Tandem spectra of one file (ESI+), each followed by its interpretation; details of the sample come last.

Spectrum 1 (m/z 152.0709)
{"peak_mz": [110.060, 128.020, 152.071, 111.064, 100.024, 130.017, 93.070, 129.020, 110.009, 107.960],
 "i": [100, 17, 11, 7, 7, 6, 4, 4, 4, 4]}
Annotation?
Likely Acetaminophen, CC(=O)Nc1ccc(O)cc1 or a close isomer (C8H9NO2, [M+H]+). Likely class: Phenols. Retention 104 s.
Peak assignments: 93.070 = C7H9+ (loss of CHNO2); 110.060 = C6H8NO+ (loss of C2H2O); 152.071 = precursor
Ranked candidates for C8H9NO2 [M+H]+: Acetaminophen, CC(=O)Nc1ccc(O)cc1, p=47%; something else, p=53%

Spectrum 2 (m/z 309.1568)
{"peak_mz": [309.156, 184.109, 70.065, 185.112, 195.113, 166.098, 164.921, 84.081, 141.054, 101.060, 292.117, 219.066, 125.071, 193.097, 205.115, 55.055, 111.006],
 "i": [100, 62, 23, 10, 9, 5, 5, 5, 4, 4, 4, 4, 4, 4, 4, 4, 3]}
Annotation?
Best ion formula, uncertain: C14H21N4O4+. This scan alone may not settle the call. Retention 104 s.
Peak assignments: 55.055 = C4H7+; 70.065 = C4H8N+; 84.081 = C5H10N+; 101.060 = C5H9O2+; 125.071 = C6H9N2O+ (loss of C8H12N2O3); 141.054 = C7H9O3+ (loss of C7H12N4O); 166.098 = C8H12N3O+ (loss of C6H9NO3); 184.109 = C8H14N3O2+ (loss of C6H7NO2); 193.097 = C10H13N2O2+ (loss of C4H8N2O2); 195.113 = C10H15N2O2+ (loss of C4H6N2O2); 219.066 = C12H11O4+ (loss of C2H10N4); 309.156 = precursor
Ranked candidates for C14H20N4O4 [M+H]+: O=C1NCC(=O)N2CCCC2C(=O)NCC(=O)N2CCCC12, p=16%; O=C1CNC(=O)C2CCCN2C(=O)C2CCCN2C(=O)CN1 (in silico), p=5%; something else, p=79%

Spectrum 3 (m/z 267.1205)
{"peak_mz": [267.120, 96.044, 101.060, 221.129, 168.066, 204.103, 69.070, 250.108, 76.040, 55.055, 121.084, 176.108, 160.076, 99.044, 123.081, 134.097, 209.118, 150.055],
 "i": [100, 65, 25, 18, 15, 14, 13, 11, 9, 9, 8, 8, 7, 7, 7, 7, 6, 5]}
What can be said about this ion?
Best ion formula, uncertain: C12H20NaO5+. This spectrum alone may not be enough to confirm it. Retention 105 s.

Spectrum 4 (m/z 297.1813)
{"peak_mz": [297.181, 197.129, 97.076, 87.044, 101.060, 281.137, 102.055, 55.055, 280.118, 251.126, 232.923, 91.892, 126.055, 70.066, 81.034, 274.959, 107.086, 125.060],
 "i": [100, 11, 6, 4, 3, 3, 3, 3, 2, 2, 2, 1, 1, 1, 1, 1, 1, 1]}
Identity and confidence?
C15H25N2O4+; most likely C15H24N2O4 as [M+H]+. No structure assigned. Retention 105 s.
Peak assignments: 55.055 = C4H7+; 70.066 = C4H8N+; 81.034 = C5H5O+; 87.044 = C4H7O2+; 97.076 = C5H9N2+; 101.060 = C5H9O2+ (loss of C10H16N2O2); 102.055 = C4H8NO2+ (loss of C11H17NO2); 107.086 = C8H11+ (loss of C7H14N2O4); 125.060 = C7H9O2+ (loss of C8H16N2O2); 126.055 = C6H8NO2+ (loss of C9H17NO2); 197.129 = C10H17N2O2+ (loss of C5H8O2); 297.181 = precursor

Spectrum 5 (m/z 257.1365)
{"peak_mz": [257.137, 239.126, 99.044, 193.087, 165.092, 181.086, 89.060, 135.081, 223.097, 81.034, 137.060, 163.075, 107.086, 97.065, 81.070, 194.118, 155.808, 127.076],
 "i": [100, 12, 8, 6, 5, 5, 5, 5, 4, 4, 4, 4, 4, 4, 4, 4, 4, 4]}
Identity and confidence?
C11H22NaO5+; most likely C11H22O5 as [M+Na]+. No structure assigned. This scan alone may not settle the call. Retention 105 s.
Peak assignments: 81.034 = C5H5O+ (loss of C6H17NaO4); 81.070 = C6H9+ (loss of C5H13NaO5); 89.060 = C4H9O2+ (loss of C7H13NaO3); 97.065 = C6H9O+ (loss of C5H13NaO4); 99.044 = C5H7O2+ (loss of C6H15NaO3); 107.086 = C8H11+ (loss of C3H11NaO5); 127.076 = C7H11O2+ (loss of C4H11NaO3); 135.081 = C9H11O+ (loss of C2H11NaO4); 137.060 = C8H9O2+ (loss of C3H13NaO3); 165.092 = C10H13O2+ (loss of CH9NaO3); 239.126 = C11H20NaO4+ (loss of H2O); 257.137 = precursor

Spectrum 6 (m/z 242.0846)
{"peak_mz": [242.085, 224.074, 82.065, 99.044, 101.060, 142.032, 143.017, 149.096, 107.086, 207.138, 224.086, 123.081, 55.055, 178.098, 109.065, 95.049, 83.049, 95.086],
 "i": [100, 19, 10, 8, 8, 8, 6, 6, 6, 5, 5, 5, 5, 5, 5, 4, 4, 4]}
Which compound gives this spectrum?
Best ion formula, uncertain: C11H16NO3S+. Retention 106 s.
Peak assignments: 55.055 = C4H7+ (loss of C7H9NO3S); 82.065 = C5H8N+ (loss of C6H8O3S); 83.049 = C5H7O+ (loss of C6H9NO2S); 95.049 = C6H7O+ (loss of C5H9NO2S); 95.086 = C7H11+ (loss of C4H5NO3S); 99.044 = C5H7O2+ (loss of C6H9NOS); 101.060 = C5H9O2+ (loss of C6H7NOS); 107.086 = C8H11+ (loss of C3H5NO3S); 109.065 = C7H9O+ (loss of C4H7NO2S); 123.081 = C8H11O+ (loss of C3H5NO2S); 142.032 = C6H8NOS+ (loss of C5H8O2); 143.017 = C6H7O2S+ (loss of C5H9NO); 149.096 = C10H13O+ (loss of CH3NO2S); 224.074 = C11H14NO2S+ (loss of H2O); 242.085 = precursor

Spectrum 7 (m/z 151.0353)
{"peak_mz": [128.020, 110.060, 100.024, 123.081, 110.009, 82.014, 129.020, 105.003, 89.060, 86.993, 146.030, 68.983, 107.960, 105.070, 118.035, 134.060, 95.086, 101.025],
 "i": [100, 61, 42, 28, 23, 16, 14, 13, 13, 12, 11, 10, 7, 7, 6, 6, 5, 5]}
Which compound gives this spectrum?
Likely magnesium adduct ion: MgC5H7N2O2+. This scan alone may not settle the call. Retention 108 s.

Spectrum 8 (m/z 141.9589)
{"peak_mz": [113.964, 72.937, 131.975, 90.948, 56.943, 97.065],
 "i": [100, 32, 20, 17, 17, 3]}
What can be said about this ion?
Reads as inorganic or metal-containing ion. Retention 108 s.

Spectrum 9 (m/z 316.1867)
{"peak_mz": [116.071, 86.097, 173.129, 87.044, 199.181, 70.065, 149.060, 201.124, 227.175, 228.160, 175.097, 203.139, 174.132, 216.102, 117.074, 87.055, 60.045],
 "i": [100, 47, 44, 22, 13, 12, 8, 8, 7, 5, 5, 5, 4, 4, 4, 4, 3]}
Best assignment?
Tentatively Ser-Leu-Pro, CC(C)CC(NC(=O)C(N)CO)C(=O)N1CCCC1C(=O)O or a related isomer (C14H25N3O5, [M+H]+). Likely class: Carboxylic acids and derivatives. Retention 108 s.
Peak assignments: 70.065 = C4H8N+; 86.097 = C5H12N+; 87.044 = C4H7O2+; 116.071 = C5H10NO2+; 149.060 = C9H9O2+ (loss of C5H17N3O3); 173.129 = C8H17N2O2+ (loss of C6H9NO3); 175.097 = C8H15O4+ (loss of C6H11N3O); 199.181 = C11H23N2O+ (loss of C3H3NO4); 201.124 = C9H17N2O3+ (loss of C5H9NO2); 203.139 = C9H19N2O3+ (loss of C5H7NO2); 216.102 = C13H14NO2+ (loss of CH12N2O3); 227.175 = C12H23N2O2+ (loss of C2H3NO3); 228.160 = C12H22NO3+ (loss of C2H4N2O2)
Ranked candidates for C14H25N3O5 [M+H]+: Ser-Ile-Pro, CCC(C)C(NC(=O)C(N)CO)C(=O)N1CCCC1C(=O)O, p=17%; Ser-Leu-Pro, CC(C)CC(NC(=O)C(N)CO)C(=O)N1CCCC1C(=O)O, p=5%; Ile-Ser-Pro, CCC(C)C(N)C(=O)NC(CO)C(=O)N1CCCC1C(=O)O, p=5%; something else, p=73%

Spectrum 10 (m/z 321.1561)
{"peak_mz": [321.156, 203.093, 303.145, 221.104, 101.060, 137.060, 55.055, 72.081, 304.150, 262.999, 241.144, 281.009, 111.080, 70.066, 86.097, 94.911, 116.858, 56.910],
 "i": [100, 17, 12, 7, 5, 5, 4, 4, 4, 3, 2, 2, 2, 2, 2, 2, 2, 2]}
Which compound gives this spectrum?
Best ion formula, uncertain: C15H21N4O4+. This scan alone may not settle the call. Retention 109 s.
Peak assignments: 55.055 = C4H7+; 70.066 = C4H8N+; 72.081 = C4H10N+; 86.097 = C5H12N+; 101.060 = C5H9O2+; 111.080 = C7H11O+; 137.060 = C8H9O2+ (loss of C7H12N4O2); 203.093 = C10H11N4O+ (loss of C5H10O3); 221.104 = C10H13N4O2+ (loss of C5H8O2); 303.145 = C15H19N4O3+ (loss of H2O); 321.156 = precursor

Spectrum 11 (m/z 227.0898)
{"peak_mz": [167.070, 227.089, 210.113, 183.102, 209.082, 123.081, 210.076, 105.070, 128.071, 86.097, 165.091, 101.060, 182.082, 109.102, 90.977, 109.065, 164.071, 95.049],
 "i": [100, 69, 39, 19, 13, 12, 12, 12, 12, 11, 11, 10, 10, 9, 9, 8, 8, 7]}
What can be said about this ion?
Small ions: 105.070 C8H9+, 101.060 C5H9O2+, 95.049 C6H7O+. Retention 109 s.

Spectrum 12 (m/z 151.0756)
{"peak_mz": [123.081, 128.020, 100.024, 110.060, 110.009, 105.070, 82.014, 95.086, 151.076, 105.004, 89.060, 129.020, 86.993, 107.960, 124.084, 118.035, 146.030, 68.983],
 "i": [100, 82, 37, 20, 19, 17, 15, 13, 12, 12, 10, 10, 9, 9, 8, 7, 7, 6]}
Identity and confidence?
Composition C9H11O2+; not identified further. Much of the strong signal is not assigned to this ion. Retention 110 s.

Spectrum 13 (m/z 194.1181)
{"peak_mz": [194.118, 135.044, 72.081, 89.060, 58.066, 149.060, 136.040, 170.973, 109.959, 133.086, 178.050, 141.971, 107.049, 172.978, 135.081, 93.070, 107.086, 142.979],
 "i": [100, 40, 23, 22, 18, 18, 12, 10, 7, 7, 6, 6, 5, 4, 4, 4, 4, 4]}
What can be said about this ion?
C11H16NO2+; most likely C11H15NO2 as [M+H]+. No structure assigned. Retention 110 s.
Peak assignments: 58.066 = C3H8N+ (loss of C8H8O2); 72.081 = C4H10N+ (loss of C7H6O2); 93.070 = C7H9+ (loss of C4H7NO2); 107.049 = C7H7O+ (loss of C4H9NO); 107.086 = C8H11+ (loss of C3H5NO2); 135.044 = C8H7O2+ (loss of C3H9N); 135.081 = C9H11O+ (loss of C2H5NO); 136.040 = C7H6NO2+ (loss of C4H10); 149.060 = C9H9O2+ (loss of C2H7N); 194.118 = precursor

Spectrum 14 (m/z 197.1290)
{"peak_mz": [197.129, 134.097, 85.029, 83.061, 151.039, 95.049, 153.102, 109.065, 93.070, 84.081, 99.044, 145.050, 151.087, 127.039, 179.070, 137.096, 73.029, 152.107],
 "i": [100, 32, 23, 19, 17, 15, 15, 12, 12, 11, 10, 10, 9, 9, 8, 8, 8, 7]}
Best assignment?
Losses from the precursor: CH3NO to 152.107, C2H6O to 151.087. Candidate ion formulas, none certain: C10H17N2O2+, score 0.69. Under C10H17N2O2+: fragment formulas: 153.102 C8H13N2O+, 152.107 C9H14NO+, 151.087 C8H11N2O+, 137.096 C9H13O+, 134.097 C9H12N+, 109.065 C7H9O+, 99.044 C5H7O2+, 95.049 C6H7O+, 93.070 C7H9+, 85.029 C4H5O2+, 84.081 C5H10N+, 83.061 C4H7N2+, 73.029 C3H5O2+. Retention 111 s.

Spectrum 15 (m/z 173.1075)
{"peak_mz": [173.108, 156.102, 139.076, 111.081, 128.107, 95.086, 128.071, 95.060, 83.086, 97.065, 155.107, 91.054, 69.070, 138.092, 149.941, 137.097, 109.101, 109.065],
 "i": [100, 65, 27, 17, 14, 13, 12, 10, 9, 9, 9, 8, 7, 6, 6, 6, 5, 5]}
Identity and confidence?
Best ion formula, uncertain: C11H13N2+. Much of the strong signal is not assigned to this ion. Retention 111 s.

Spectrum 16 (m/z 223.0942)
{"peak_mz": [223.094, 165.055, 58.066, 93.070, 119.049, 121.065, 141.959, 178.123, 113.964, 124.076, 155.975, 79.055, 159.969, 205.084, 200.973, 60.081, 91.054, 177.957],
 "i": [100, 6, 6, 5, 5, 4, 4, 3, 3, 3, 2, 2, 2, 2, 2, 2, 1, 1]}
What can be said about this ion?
C10H16NaO4+; most likely C10H16O4 as [M+Na]+. No structure assigned. Retention 112 s.

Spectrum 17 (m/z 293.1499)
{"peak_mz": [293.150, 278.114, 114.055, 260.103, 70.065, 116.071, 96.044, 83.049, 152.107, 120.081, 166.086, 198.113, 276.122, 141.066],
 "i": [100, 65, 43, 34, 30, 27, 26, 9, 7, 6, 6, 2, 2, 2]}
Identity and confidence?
C15H21N2O4+; most likely C15H20N2O4 as [M+H]+. No structure assigned. This scan alone may not settle the call. Retention 113 s.
Peak assignments: 70.065 = C4H8N+; 83.049 = C5H7O+; 96.044 = C5H6NO+ (loss of C10H15NO3); 114.055 = C5H8NO2+ (loss of C10H13NO2); 116.071 = C5H10NO2+ (loss of C10H11NO2); 120.081 = C8H10N+ (loss of C7H11NO4); 152.107 = C9H14NO+ (loss of C6H7NO3); 166.086 = C9H12NO2+ (loss of C6H9NO2); 260.103 = C15H16O4+•; 293.150 = precursor

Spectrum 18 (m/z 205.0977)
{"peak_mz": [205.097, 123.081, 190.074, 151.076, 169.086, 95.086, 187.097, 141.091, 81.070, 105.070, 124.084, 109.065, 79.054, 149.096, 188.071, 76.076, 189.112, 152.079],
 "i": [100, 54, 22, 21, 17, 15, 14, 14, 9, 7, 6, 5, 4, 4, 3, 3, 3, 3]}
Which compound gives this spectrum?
C11H13N2O2+; most likely C11H12N2O2 as [M+H]+. No structure assigned. Retention 113 s.
Peak assignments: 79.054 = C6H7+ (loss of C5H6N2O2); 81.070 = C6H9+ (loss of C5H4N2O2); 95.086 = C7H11+ (loss of C4H2N2O2); 105.070 = C8H9+ (loss of C3H4N2O2); 109.065 = C7H9O+ (loss of C4H4N2O); 123.081 = C8H11O+ (loss of C3H2N2O); 149.096 = C10H13O+ (loss of CN2O); 151.076 = C9H11O2+ (loss of C2H2N2); 188.071 = C11H10NO2+ (loss of NH3); 190.074 = C10H10N2O2+•; 205.097 = precursor

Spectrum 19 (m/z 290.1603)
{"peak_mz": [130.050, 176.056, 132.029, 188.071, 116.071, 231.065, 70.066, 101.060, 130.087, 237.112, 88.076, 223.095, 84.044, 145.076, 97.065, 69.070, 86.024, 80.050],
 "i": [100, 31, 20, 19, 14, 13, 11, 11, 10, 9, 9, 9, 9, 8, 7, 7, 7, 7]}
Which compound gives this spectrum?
C13H24NO6+; most likely C13H23NO6 as [M+H]+. No structure assigned. Retention 113 s.
Peak assignments: 69.070 = C5H9+; 70.066 = C4H8N+; 80.050 = C5H6N+; 84.044 = C4H6NO+; 86.024 = C3H4NO2+; 88.076 = C4H10NO+; 97.065 = C6H9O+ (loss of C7H15NO5); 101.060 = C5H9O2+ (loss of C8H15NO4); 116.071 = C5H10NO2+ (loss of C8H14O4); 130.050 = C5H8NO3+ (loss of C8H16O3); 130.087 = C6H12NO2+ (loss of C7H12O4); 132.029 = C4H6NO4+ (loss of C9H18O2); 176.056 = C6H10NO5+ (loss of C7H14O); 188.071 = C11H10NO2+ (loss of C2H14O4); 237.112 = C13H17O4+ (loss of 2 H2O + NH3)
Ranked candidates for C13H23NO6 [M+H]+: O=C(O)CCC(NC(=O)CCCCCCCO)C(=O)O (in silico), p=5%; 2-(3-hydroxyoctanoylamino)pentanedioic acid, CCCCCC(O)CC(=O)NC(CCC(=O)O)C(=O)O (in silico), p=5%; something else, p=90%

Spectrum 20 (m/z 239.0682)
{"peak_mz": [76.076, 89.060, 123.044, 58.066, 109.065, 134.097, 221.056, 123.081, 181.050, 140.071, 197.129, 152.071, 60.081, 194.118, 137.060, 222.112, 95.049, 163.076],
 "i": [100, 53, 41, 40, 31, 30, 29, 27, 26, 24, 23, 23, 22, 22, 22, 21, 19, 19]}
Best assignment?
Small ions: 140.071 C7H10NO2+, 134.097 C9H12N+, 89.060 C4H9O2+, 76.076 C3H10NO+, 60.081 C3H10N+, 58.066 C3H8N+. Possible markers: 89.060 (polyethylene glycol unit). Retention 114 s.

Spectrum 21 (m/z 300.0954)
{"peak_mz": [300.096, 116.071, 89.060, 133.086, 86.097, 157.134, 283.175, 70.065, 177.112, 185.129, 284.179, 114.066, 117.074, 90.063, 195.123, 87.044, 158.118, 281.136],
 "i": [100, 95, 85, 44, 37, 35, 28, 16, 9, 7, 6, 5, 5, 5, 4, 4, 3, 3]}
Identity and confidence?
C13H15N3NaO4+; most likely C13H15N3O4 as [M+Na]+. No structure assigned. This ion alone may not settle the call. Retention 114 s.
Peak assignments: 70.065 = C4H8N+; 86.097 = C5H12N+; 89.060 = C4H9O2+; 114.066 = C4H8N3O+ (loss of C9H7NaO3); 116.071 = C5H10NO2+ (loss of C8H5N2NaO2); 300.096 = precursor

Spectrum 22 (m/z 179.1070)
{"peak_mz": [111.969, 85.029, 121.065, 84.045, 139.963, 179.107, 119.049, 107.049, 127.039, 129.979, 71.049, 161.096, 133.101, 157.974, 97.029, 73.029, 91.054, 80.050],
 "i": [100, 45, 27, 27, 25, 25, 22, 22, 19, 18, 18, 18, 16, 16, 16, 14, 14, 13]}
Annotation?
Losses from the precursor: H2O to 161.096, CH2O2 to 133.101. Small ions: 133.101 C10H13+, 91.054 C7H7+, 85.029 C4H5O2+, 73.029 C3H5O2+, 71.049 C4H7O+. Retention 114 s.

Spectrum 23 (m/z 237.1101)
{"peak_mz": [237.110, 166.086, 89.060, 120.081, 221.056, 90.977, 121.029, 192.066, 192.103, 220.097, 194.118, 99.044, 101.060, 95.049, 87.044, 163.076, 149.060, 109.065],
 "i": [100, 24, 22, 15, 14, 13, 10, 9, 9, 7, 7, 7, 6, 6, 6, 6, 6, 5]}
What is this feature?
Small ions: 120.081 C8H10N+, 89.060 C4H9O2+, 87.044 C4H7O2+. Possible markers: 120.081 (phenylalanine immonium), 89.060 (polyethylene glycol unit). Retention 116 s.

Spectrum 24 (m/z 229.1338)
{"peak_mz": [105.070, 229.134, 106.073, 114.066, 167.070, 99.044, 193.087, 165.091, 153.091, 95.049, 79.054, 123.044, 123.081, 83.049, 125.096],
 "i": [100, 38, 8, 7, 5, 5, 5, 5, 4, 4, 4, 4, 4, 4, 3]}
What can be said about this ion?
C14H17N2O+; most likely C14H16N2O as [M+H]+. No structure assigned. Retention 116 s.
Peak assignments: 79.054 = C6H7+ (loss of C8H10N2O); 95.049 = C6H7O+ (loss of C8H10N2); 105.070 = C8H9+ (loss of C6H8N2O); 229.134 = precursor

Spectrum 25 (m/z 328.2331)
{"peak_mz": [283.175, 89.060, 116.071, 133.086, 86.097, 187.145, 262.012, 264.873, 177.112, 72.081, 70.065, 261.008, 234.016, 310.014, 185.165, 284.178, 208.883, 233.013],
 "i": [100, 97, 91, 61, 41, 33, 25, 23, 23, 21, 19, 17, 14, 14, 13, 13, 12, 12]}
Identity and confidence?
Best ion formula, uncertain: C14H34NO7+. Retention 117 s.
Peak assignments: 89.060 = C4H9O2+; 133.086 = C6H13O3+ (loss of C8H21NO4); 177.112 = C8H17O4+ (loss of C6H17NO3); 283.175 = C12H27O7+ (loss of C2H7N)

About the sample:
Organism: Homo sapiens
MS platform: Q Exactive
Study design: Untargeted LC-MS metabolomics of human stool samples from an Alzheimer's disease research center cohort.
Material: stool
Project: U19 Stanford ADRC Samples
Accession: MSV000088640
